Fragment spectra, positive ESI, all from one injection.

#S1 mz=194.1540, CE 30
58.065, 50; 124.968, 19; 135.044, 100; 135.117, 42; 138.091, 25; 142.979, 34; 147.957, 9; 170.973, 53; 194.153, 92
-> Ion formula probably C12H20NO+. The spectrum may be mixed. Observed at 15.8 min.

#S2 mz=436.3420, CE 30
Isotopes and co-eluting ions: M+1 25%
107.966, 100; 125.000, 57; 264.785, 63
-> Ion formula probably C26H46NO4+. Observed at 15.9 min.

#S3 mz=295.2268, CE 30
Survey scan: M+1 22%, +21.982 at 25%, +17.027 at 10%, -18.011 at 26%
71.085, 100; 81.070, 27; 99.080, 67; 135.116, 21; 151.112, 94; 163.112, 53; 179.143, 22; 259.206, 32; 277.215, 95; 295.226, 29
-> Probably FA 18:3;O, C18H30O3, as [M+H]+. Observed at 15.9 min.
Assigned peaks: 295.226: C18H31O3+ precursor | 259.206: C18H27O+ | 179.143: C12H19O+ | 163.112: C11H15O+ | 151.112: C10H15O+ | 135.116: C10H15+ | 99.080: C6H11O+ | 81.070: C6H9+ | 71.085: C5H11+

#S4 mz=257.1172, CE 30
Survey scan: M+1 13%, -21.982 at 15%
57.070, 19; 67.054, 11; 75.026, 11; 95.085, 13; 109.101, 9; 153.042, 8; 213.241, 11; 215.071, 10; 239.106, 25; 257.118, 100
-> Ion formula probably C16H17O3+. Observed at 15.9 min.
Assigned peaks: 257.118: C16H17O3+ precursor | 239.106: C16H15O2+ | 215.071: C13H11O3+ | 109.101: C8H13+ | 95.085: C7H11+ | 67.054: C5H7+ | 57.070: C4H9+

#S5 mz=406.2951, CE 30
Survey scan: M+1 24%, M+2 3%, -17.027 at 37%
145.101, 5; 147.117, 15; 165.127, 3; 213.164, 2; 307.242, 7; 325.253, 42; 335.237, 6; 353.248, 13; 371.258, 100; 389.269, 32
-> Likely 3,12-Diketocholanic acid, CC(CCC(=O)O)C1CCC2C3CCC4CC(=O)CCC4(C)C3CC(=O)C12C (C24H36O4, [M+NH4]+). Likely class: Steroids and steroid derivatives. Observed at 15.9 min.
Structure candidates for C24H36O4 [M+NH4]+, most likely first: 3,12-Diketocholanic acid, CC(CCC(=O)O)C1CCC2C3CCC4CC(=O)CCC4(C)C3CC(=O)C12C 72% | 3,7-Diketocholanic acid, CC(CCC(=O)O)C1CCC2C3C(=O)CC4CC(=O)CCC4(C)C3CCC12C 5% | not listed 23%
Assigned peaks: 389.269: C24H37O4+ | 371.258: C24H35O3+ | 353.248: C24H33O2+ | 335.237: C24H31O+ | 325.253: C23H33O+ | 307.242: C23H31+ | 147.117: C11H15+ | 145.101: C11H13+

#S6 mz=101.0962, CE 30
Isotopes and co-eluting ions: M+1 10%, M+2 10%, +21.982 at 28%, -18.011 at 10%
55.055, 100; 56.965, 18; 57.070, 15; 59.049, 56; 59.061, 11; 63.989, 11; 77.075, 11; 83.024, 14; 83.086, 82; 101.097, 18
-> Ion C6H13O+, likely [M+H]+ of C6H12O; structure open. Observed at 16.0 min.
Structure candidates for C6H12O [M+H]+, most likely first: Ethyl isopropyl ketone, CCC(=O)C(C)C 12% | Methyl isobutyl ketone, CC(=O)CC(C)C 3% | not listed 85%
Assigned peaks: 101.097: C6H13O+ precursor | 83.086: C6H11+ | 59.049: C3H7O+ | 57.070: C4H9+ | 55.055: C4H7+

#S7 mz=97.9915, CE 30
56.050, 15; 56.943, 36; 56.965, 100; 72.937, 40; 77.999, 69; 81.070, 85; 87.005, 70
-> Unassigned. The spectrum may be mixed. Observed at 16.0 min.

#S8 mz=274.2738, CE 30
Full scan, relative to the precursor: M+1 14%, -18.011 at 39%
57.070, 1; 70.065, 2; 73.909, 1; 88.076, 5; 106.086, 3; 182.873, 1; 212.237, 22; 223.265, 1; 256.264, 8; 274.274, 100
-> Tentatively Lauryldiethanolamine, CCCCCCCCCCCCN(CCO)CCO or a related isomer (C16H35NO2, [M+H]+). Likely class: Organonitrogen compounds. Observed at 16.0 min.
Structure candidates for C16H35NO2 [M+H]+, most likely first: Lauryldiethanolamine, CCCCCCCCCCCCN(CCO)CCO 68% | not listed 32%
Assigned peaks: 274.274: C16H36NO2+ precursor | 256.264: C16H34NO+ | 212.237: C14H30N+ | 106.086: C4H12NO2+ | 88.076: C4H10NO+ | 70.065: C4H8N+ | 57.070: C4H9+

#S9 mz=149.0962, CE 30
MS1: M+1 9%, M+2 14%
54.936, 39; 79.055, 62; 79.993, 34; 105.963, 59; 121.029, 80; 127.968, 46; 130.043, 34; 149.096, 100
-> Ion formula C10H13O+; adduct and structure open. This scan alone may not settle the call. Observed at 16.1 min.

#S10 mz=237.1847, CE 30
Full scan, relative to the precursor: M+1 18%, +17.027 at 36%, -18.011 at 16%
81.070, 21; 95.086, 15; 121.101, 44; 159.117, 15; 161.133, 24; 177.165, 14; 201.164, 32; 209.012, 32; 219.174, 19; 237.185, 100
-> Ion C15H25O2+, likely [M+H]+ of C15H24O2; structure open. Observed at 16.1 min.
Assigned peaks: 237.185: C15H25O2+ precursor | 219.174: C15H23O+ | 201.164: C15H21+ | 177.165: C13H21+ | 161.133: C12H17+ | 159.117: C12H15+ | 121.101: C9H13+ | 95.086: C7H11+ | 81.070: C6H9+

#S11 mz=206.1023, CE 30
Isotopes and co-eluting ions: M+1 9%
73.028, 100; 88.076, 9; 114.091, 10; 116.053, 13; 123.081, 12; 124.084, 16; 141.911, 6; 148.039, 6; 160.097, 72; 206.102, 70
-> Ion C8H16NO5+, likely [M+H]+ of C8H15NO5; structure open. Likely class: Carboxylic acids and derivatives. Observed at 16.2 min.
Structure candidates for C8H15NO5 [M+H]+, most likely first: O=COCCN(CCO)CCOC=O (in silico) 12% | not listed 88%
Assigned peaks: 206.102: C8H16NO5+ precursor | 160.097: C7H14NO3+ | 114.091: C6H12NO+ | 88.076: C4H10NO+ | 73.028: C3H5O2+

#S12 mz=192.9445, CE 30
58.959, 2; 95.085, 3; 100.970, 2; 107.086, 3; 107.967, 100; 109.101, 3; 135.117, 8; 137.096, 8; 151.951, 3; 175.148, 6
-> No annotation. Observed at 16.2 min.

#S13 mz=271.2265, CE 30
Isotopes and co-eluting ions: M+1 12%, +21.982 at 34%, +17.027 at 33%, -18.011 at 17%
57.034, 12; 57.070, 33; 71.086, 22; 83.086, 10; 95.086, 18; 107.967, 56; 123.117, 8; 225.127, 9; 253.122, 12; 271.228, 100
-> Ion formula probably C16H31O3+. Observed at 16.2 min.
Assigned peaks: 271.228: C16H31O3+ precursor | 123.117: C9H15+ | 95.086: C7H11+ | 83.086: C6H11+ | 71.086: C5H11+ | 57.070: C4H9+ | 57.034: C3H5O+

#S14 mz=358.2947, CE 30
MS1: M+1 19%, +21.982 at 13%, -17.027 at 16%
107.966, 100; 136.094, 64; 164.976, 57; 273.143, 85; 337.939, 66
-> Ion formula probably C20H40NO4+. This scan alone may not settle the call. Some main peaks are unassigned, so the spectrum may be mixed. Observed at 16.3 min.

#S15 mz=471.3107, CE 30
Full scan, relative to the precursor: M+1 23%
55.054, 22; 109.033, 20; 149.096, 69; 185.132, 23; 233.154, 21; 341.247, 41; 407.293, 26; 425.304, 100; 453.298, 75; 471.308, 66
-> Ranked ion formulas (unconfirmed): C23H44N4O4P+ (score 0.55, explains 79%). The first would be C23H43N4O4P as [M+H]+. If C23H44N4O4P+: fragment formulas: 453.298 C23H42N4O3P+, 185.132 C14H17+, 149.096 C10H13O+, 55.054 C4H7+. Observed at 16.3 min.

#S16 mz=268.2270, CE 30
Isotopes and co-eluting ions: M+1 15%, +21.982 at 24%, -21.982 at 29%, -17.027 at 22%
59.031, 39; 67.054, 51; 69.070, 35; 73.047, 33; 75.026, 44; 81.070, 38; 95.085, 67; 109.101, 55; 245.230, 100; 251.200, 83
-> Ion formula C16H30NO2+; adduct and structure open. Observed at 16.4 min.
Assigned peaks: 251.200: C16H27O2+ | 109.101: C8H13+ | 95.085: C7H11+ | 81.070: C6H9+ | 69.070: C5H9+ | 67.054: C5H7+

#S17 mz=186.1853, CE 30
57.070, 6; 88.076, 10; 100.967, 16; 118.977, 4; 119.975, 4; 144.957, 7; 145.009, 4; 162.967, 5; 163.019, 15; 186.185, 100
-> Ion formula probably C11H24NO+. This scan alone may not settle the call. Observed at 16.4 min.

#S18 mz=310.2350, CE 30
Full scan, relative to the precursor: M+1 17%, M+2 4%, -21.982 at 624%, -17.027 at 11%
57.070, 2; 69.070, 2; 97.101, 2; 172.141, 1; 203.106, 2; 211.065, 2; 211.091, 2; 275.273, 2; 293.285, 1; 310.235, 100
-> Ion formula C16H33NNaO3+; adduct and structure open. This ion alone may not settle the call. Observed at 16.4 min.

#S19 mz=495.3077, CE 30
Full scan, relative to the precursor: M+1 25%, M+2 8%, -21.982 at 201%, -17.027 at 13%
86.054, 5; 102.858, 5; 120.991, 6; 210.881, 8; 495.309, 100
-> Ion formula C29H44NaO5+; adduct and structure open. This ion alone may not settle the call. Observed at 16.4 min.

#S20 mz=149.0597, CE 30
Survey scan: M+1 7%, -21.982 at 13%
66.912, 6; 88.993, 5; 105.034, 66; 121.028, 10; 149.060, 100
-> Ion C9H9O2+, likely [M+H]+ of C9H8O2; structure open. Observed at 16.5 min.
Structure candidates for C9H8O2 [M+H]+, most likely first: Vinyl benzoate, C=COC(=O)c1ccccc1 37% | 3,4-dihydro-2H-benzo[b][1,4]dioxepine, C1=C=CC2=C(C=1)OCCCO2 10% | not listed 53%
Assigned peaks: 149.060: C9H9O2+ precursor | 121.028: C7H5O2+ | 105.034: C7H5O+

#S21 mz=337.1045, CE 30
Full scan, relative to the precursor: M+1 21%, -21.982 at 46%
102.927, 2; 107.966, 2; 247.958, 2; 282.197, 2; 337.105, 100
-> Ion formula C18H18NaO5+; adduct and structure open. This ion alone may not settle the call. Observed at 16.5 min.

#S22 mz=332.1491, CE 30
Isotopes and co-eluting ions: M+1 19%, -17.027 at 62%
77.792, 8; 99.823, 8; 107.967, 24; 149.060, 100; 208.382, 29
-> [M+NH4]+ of C18H18O5; best candidate, uncertain: Diethylene glycol dibenzoate, O=C(OCCOCCOC(=O)c1ccccc1)c1ccccc1. This ion alone may not settle the call. Observed at 16.5 min.
Assigned peaks: 149.060: C9H9O2+

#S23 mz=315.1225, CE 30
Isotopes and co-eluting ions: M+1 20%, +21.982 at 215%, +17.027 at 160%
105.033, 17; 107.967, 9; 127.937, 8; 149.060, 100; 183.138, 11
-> Likely Diethylene glycol dibenzoate, O=C(OCCOCCOC(=O)c1ccccc1)c1ccccc1 (C18H18O5, [M+H]+). Likely class: Benzene and substituted derivatives. Observed at 16.5 min.
Structure candidates for C18H18O5 [M+H]+, most likely first: Diethylene glycol dibenzoate, O=C(OCCOCCOC(=O)c1ccccc1)c1ccccc1 89% | not listed 11%
Assigned peaks: 149.060: C9H9O2+ (*CCOC(=O)c1ccccc1) | 105.033: C7H5O+ benzoyl

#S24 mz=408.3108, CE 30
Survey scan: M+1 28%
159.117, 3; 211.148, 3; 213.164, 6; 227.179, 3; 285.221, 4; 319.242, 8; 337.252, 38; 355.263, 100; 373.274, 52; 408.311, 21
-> Likely 7alpha-hydroxy-3-oxo-5beta-cholan-24-oate, CC(CCC(=O)O)C1CCC2C3C(O)CC4CC(=O)CCC4(C)C3CCC12C or a close isomer (C24H38O4, [M+NH4]+). Likely class: Steroids and steroid derivatives. Observed at 16.6 min.
Structure candidates for C24H38O4 [M+NH4]+, most likely first: 12alpha-hydroxy-3-oxo-5beta-cholan-24-oate, CC(CCC(=O)O)C1CCC2C3CCC4CC(=O)CCC4(C)C3CC(O)C12C 28% | 7alpha-hydroxy-3-oxo-5beta-cholan-24-oate, CC(CCC(=O)O)C1CCC2C3C(O)CC4CC(=O)CCC4(C)C3CCC12C 21% | CC(CCC(=O)O)C1CCC2C3CC(=O)C4CC(O)CCC4(C)C3CCC12C 3% | not listed 48%
Assigned peaks: 408.311: C24H42NO4+ precursor | 373.274: C24H37O3+ | 355.263: C24H35O2+ | 337.252: C24H33O+ | 319.242: C24H31+ | 213.164: C16H21+

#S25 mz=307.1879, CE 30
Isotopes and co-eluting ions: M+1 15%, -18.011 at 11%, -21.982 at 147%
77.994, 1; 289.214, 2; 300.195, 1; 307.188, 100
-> Ion formula probably C16H28NaO4+. This scan alone may not settle the call. Observed at 16.6 min.

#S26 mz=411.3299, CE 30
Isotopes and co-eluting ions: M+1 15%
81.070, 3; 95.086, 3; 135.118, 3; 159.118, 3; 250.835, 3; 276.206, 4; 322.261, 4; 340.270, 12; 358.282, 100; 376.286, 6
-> Ion formula C24H44NO4+; adduct and structure open. What was isolated is the M+1 isotope of that ion. Observed at 16.6 min.

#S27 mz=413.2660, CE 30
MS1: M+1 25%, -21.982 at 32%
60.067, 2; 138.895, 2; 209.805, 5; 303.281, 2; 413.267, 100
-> Ion formula C24H38NaO4+; adduct and structure open. This ion alone may not settle the call. Observed at 16.6 min.

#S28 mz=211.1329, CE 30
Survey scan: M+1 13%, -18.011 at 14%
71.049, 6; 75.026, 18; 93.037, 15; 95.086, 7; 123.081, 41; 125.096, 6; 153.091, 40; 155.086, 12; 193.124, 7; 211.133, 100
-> Ion C12H19O3+, likely [M+H]+ of C12H18O3; structure open. Observed at 16.6 min.
Assigned peaks: 211.133: C12H19O3+ precursor | 153.091: C9H13O2+ | 125.096: C8H13O+ | 123.081: C8H11O+ | 95.086: C7H11+ | 71.049: C4H7O+

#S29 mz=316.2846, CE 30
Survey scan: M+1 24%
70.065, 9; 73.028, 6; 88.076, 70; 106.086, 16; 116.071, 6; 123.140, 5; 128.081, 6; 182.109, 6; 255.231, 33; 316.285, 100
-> Ion C18H38NO3+, likely [M+H]+ of C18H37NO3; structure open. Likely class: Fatty Acyls. Observed at 16.6 min.
Structure candidates for C18H37NO3 [M+H]+, most likely first: N,N-bis(2-hydroxyethyl)tetradecanamide, CCCCCCCCCCCCCC(=O)N(CCO)CCO 30% | not listed 70%
Assigned peaks: 316.285: C18H38NO3+ precursor | 255.231: C16H31O2+ | 116.071: C5H10NO2+ | 106.086: C4H12NO2+ | 88.076: C4H10NO+ | 73.028: C3H5O2+ | 70.065: C4H8N+

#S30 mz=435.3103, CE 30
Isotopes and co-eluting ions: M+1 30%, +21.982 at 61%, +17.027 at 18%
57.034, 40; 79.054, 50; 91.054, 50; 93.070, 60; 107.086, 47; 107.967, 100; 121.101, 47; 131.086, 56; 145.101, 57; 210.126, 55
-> Ion formula probably C26H43O5+. Observed at 16.7 min.
Structure candidates for C26H42O5 [M+H]+, most likely first: C=CCCC=CC=CCCCCCCCCC1CCC(C2CCC(CC(=O)O)OO2)O1 44% | not listed 56%
Assigned peaks: 145.101: C11H13+ | 131.086: C10H11+ | 121.101: C9H13+ | 107.086: C8H11+ | 93.070: C7H9+ | 91.054: C7H7+ | 79.054: C6H7+ | 57.034: C3H5O+

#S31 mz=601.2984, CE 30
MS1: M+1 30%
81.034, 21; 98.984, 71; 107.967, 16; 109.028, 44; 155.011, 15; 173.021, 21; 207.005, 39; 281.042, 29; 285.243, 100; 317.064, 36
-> A weak lead: PI 17:0, C26H49O13P, [M+H]+. Observed at 16.8 min.
Assigned peaks: 317.064: C9H18O10P+ | 285.243: C17H33O3+ | 281.042: C9H14O8P+ | 207.005: C6H8O6P+ | 173.021: C3H10O6P+ | 155.011: C3H8O5P+ | 109.028: C6H5O2+ | 98.984: H4O4P+ | 81.034: C5H5O+

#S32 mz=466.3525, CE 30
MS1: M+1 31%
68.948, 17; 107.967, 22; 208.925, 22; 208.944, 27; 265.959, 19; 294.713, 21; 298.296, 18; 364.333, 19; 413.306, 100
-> Ion formula probably C27H48NO5+. Observed at 16.9 min.

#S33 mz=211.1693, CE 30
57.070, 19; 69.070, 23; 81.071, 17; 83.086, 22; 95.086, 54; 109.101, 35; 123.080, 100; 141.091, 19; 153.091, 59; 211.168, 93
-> Ion C13H23O2+, likely [M+H]+ of C13H22O2; structure open. The spectrum may be mixed. Observed at 17.0 min.
Assigned peaks: 211.168: C13H23O2+ precursor | 153.091: C9H13O2+ | 141.091: C8H13O2+ | 123.080: C8H11O+ | 109.101: C8H13+ | 95.086: C7H11+ | 83.086: C6H11+ | 81.071: C6H9+ | 69.070: C5H9+ | 57.070: C4H9+

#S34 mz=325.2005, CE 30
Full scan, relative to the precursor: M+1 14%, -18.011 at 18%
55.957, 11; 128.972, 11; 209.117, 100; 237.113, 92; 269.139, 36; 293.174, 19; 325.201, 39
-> Ranked ion formulas (unconfirmed): C18H29O5+ (score 0.81, explains 82%). The first would be C18H28O5 as [M+H]+. If C18H29O5+: peaks explained: 293.174 C17H25O4+, 269.139 C14H21O5+, 237.113 C13H17O4+, 209.117 C12H17O3+. Losses from the precursor: CH4O to 293.174, C4H8 to 269.139. Observed at 17.0 min.

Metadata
Instrument: Thermo Q Exactive Orbitrap
Study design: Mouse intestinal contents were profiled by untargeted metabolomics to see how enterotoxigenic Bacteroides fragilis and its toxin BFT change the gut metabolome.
This injection: run type: pooled QC; material: Feces; chromatography: Reversed phase; Thermo Hypersil GOLD aQ (100 x 2.1mm,1.9um)
Project: An anaerobic pathogen operates oxidative metabolism to colonize the inflamed intestine
